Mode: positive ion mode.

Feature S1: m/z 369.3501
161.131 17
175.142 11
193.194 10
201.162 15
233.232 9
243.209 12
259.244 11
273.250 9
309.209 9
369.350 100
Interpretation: Ion formula C27H45+; adduct and structure open. RT = 575 s

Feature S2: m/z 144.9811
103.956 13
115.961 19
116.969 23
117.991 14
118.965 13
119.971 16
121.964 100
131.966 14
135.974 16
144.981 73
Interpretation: Tentative composition C2H7ClO3P+. This scan alone may not settle the call. Much of the strong signal is not assigned to this ion. RT = 597 s

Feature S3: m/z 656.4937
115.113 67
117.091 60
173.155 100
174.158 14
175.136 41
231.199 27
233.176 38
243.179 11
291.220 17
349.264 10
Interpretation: Tentative composition C33H70NO11+. RT = 553 s.
Peaks:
  117.091 C6H13O2+
  115.113 C7H15O+

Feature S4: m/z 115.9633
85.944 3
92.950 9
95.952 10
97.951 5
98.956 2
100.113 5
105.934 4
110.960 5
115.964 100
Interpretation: Likely inorganic or metal-containing ion. RT = 598 s

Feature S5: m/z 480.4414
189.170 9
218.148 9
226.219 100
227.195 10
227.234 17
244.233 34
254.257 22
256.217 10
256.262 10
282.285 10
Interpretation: Tentative composition C30H58NO3+. This scan alone may not settle the call. Much of the strong signal is not assigned to this ion. RT = 557 s

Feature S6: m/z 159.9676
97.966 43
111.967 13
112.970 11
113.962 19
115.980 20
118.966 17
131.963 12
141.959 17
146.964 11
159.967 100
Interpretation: Likely inorganic or metal-containing ion. This scan alone may not settle the call. RT = 600 s

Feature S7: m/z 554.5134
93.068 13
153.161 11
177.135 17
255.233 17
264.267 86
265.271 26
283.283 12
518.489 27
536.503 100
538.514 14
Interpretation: Likely the lipid Cer 34:1;O3 (C34H67NO4, [M+H]+). RT = 575 s.
Peaks:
  536.503 C34H66NO3+
  518.489 C34H64NO2+
  264.267 C18H34N+
  255.233 C16H31O2+
  93.068 C7H9+

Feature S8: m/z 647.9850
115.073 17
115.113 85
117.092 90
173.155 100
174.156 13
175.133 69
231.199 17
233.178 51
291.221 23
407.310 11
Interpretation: Low-mass fragments fit 173.155 C10H21O2+, 117.092 C6H13O2+, 115.113 C7H15O+. RT = 551 s

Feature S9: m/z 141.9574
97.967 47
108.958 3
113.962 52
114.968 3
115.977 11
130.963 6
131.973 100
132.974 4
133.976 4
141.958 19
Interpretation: Likely inorganic or metal-containing ion. RT = 600 s

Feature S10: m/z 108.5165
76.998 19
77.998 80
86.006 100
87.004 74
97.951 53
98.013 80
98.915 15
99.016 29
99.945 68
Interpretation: Likely inorganic or metal-containing ion. This scan alone may not settle the call. RT = 600 s

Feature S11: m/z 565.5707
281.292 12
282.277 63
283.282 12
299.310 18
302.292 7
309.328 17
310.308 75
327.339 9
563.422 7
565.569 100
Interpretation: [M+H]+ of C36H72N2O2; a weak lead is N-[2-(hexadecanoylamino)ethyl]octadecanamide, CCCCCCCCCCCCCCCCCC(=O)NCCNC(=O)CCCCCCCCCCCCCCC or something close to it. RT = 583 s.
Candidates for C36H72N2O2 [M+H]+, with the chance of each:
  N-[2-(hexadecanoylamino)ethyl]octadecanamide, CCCCCCCCCCCCCCCCCC(=O)NCCNC(=O)CCCCCCCCCCCCCCC: 0.69
  not listed: 0.31
Peaks:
  565.569 C36H73N2O2+ precursor
  327.339 C20H43N2O+
  310.308 C20H40NO+
  309.328 C20H41N2+
  282.277 C18H36NO+

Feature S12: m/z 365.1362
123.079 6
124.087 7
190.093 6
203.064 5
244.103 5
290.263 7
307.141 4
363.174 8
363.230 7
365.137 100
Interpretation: Tentative composition C20H22NaO5+. Another ion of the same compound would help confirm this. RT = 593 s

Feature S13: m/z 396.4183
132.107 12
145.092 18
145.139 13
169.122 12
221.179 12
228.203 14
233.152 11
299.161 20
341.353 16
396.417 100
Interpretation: Tentative composition C26H54NO+. This scan alone may not settle the call. RT = 568 s

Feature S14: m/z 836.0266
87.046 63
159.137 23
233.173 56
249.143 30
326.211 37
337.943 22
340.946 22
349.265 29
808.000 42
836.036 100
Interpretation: Losses from the precursor: C2H4 to 808.000. RT = 562 s

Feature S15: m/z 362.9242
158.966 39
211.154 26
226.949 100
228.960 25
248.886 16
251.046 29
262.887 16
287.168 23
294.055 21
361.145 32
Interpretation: Likely inorganic or metal-containing ion. This scan alone may not settle the call. RT = 596 s

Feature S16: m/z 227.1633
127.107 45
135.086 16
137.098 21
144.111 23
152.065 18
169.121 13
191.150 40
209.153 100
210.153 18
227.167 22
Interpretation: Tentative composition C13H23O3+. RT = 537 s

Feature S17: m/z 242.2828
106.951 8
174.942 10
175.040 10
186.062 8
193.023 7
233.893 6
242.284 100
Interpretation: Tentative composition C16H36N+. RT = 595 s

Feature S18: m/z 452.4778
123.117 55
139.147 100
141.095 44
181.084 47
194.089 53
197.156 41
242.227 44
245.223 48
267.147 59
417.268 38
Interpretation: Tentative composition C30H62NO+. This scan alone may not settle the call. RT = 558 s

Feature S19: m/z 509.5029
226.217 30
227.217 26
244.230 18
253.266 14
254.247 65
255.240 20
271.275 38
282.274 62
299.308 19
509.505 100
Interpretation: Tentative composition C32H65N2O2+. This scan alone may not settle the call. RT = 584 s

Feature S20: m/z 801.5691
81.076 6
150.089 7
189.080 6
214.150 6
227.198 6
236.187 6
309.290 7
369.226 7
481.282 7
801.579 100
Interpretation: Tentative composition C42H82NaO12+. This scan alone may not settle the call. RT = 541 s

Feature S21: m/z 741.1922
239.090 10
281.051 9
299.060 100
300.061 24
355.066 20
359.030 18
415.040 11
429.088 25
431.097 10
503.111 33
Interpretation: Likely siloxane background ion. RT = 547 s

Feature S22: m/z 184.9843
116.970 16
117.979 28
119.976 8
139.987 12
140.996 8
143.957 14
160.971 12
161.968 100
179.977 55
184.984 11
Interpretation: Likely inorganic or metal-containing ion. RT = 599 s

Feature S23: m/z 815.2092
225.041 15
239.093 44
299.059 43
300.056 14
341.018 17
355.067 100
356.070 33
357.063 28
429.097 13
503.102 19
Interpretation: Likely siloxane background ion. This scan alone may not settle the call. RT = 573 s

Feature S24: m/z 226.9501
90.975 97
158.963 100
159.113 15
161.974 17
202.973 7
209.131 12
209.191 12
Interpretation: Likely inorganic or metal-containing ion. RT = 596 s

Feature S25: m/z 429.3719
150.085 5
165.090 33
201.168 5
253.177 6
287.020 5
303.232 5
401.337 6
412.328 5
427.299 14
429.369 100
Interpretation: Tentative composition C29H49O2+. RT = 584 s

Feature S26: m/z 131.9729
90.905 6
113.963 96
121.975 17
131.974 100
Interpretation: Likely inorganic or metal-containing ion. RT = 600 s

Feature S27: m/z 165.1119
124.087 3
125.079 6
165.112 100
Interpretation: Tentative composition C8H13N4+. This scan alone may not settle the call. RT = 596 s

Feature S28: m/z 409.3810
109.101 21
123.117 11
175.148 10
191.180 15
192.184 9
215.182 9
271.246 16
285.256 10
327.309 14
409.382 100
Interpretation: Ion formula C30H49+; adduct and structure open. This scan alone may not settle the call. RT = 554 s

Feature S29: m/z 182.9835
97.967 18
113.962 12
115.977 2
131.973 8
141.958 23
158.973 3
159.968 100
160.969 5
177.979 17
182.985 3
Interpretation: Likely inorganic or metal-containing ion. RT = 600 s

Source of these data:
Organism: Homo sapiens
MS platform: maXis
Preparation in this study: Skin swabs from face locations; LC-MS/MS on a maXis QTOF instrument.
Time: day 1, 4 hours after first use
Material: facial skin swab
Treatment: Colgate facial cleanser
Title: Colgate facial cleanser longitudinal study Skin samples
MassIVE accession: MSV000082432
